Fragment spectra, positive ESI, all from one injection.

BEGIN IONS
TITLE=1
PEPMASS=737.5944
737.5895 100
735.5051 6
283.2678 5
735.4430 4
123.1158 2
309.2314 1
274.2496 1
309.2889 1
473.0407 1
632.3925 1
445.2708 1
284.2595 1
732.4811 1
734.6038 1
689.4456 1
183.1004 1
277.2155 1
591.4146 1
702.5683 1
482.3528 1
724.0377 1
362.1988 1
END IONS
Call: Tentative composition C44H81O8+. This scan alone may not settle the call. Retention time: 9.5 min.

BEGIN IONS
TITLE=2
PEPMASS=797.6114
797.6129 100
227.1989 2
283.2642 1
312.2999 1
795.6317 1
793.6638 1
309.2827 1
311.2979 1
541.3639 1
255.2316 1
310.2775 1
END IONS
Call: Tentative composition C44H86NaO10+. Another ion of the same compound would help confirm this. Retention time: 9.9 min.

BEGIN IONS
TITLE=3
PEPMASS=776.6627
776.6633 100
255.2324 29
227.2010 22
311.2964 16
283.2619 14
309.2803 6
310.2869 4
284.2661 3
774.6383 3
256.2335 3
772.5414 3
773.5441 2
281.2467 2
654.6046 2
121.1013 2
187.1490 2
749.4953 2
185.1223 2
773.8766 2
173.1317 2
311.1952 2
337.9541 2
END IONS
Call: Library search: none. No confident formula. Fragments with one fitting formula: 173.1317 C13H17+, 121.1013 C9H13+. Retention time: 10.0 min.

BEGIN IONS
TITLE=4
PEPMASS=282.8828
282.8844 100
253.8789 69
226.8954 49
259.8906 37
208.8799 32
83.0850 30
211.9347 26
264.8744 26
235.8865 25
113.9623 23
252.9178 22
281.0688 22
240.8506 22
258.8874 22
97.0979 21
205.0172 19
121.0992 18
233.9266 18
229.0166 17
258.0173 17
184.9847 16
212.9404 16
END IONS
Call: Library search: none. No confident formula. Retention time: 10.5 min.

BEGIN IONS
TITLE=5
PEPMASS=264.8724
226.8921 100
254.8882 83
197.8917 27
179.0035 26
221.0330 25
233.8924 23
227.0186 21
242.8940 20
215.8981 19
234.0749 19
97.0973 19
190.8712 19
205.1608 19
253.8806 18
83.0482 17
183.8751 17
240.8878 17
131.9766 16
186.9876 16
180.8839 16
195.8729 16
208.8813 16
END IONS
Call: Tentative composition C8H3BrKOS+. Some main peaks are unassigned, so the spectrum may be mixed. Retention time: 10.7 min.

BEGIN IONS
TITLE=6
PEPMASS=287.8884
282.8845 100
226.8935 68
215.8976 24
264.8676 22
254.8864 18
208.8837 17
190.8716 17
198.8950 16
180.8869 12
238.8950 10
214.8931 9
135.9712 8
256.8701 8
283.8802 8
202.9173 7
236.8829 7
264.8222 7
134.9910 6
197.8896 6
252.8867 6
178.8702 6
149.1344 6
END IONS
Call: Reads as inorganic or metal-containing ion. Retention time: 10.8 min.

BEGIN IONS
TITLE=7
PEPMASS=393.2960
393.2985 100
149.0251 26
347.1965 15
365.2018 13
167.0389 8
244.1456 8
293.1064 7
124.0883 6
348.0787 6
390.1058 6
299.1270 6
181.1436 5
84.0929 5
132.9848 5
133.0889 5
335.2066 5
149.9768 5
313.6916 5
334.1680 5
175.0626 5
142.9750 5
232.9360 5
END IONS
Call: Ion formula C22H42NaO4+; adduct and structure open. Another ion of the same compound would help confirm this. Retention time: 11.3 min.

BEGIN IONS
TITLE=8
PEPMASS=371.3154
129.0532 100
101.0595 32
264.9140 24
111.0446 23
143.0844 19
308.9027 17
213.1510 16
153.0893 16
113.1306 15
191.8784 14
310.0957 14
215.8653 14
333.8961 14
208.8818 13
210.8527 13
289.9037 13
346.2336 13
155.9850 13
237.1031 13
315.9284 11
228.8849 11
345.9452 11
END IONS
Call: Ion formula C22H43O4+; adduct and structure open. Some main peaks are unassigned, so the spectrum may be mixed. Retention time: 11.3 min.

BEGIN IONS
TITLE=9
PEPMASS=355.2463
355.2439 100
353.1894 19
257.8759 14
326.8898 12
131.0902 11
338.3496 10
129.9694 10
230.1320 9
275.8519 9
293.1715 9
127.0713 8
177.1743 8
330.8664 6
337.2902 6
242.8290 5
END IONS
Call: Tentative composition C18H36NaO5+. Another ion of the same compound would help confirm this. Retention time: 11.6 min.

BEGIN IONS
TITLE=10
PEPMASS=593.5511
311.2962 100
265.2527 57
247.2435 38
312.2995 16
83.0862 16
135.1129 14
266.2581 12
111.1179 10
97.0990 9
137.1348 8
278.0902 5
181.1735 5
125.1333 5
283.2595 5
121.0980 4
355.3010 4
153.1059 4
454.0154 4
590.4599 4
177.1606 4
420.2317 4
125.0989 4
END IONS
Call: Ion formula C38H73O4+; adduct and structure open. This scan alone may not settle the call. Retention time: 11.9 min.

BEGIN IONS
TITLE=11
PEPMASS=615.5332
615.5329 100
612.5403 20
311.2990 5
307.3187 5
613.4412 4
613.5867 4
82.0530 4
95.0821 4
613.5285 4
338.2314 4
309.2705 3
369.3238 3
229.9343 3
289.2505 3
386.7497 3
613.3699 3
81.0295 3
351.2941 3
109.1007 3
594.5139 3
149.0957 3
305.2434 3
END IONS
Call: Ion formula C38H72NaO4+; adduct and structure open. Another ion of the same compound would help confirm this. Retention time: 12.1 min.

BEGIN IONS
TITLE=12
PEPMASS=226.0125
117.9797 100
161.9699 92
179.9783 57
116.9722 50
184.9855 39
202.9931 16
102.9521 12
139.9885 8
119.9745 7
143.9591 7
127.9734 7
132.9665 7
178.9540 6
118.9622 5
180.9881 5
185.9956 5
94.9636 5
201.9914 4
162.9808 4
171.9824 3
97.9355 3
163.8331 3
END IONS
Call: Reads as inorganic or metal-containing ion. Retention time: 12.6 min.

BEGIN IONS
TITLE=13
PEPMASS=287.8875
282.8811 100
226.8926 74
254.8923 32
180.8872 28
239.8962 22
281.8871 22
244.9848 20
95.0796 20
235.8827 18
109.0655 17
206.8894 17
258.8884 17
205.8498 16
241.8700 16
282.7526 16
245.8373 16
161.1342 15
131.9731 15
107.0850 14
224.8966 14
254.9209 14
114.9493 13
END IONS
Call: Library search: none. No confident formula. Retention time: 13.0 min.

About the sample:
Organism or sample type: Homo sapiens
Mass spectrometer: maXis
Sample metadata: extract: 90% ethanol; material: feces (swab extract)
Data set: AMG 500 09202016
Repository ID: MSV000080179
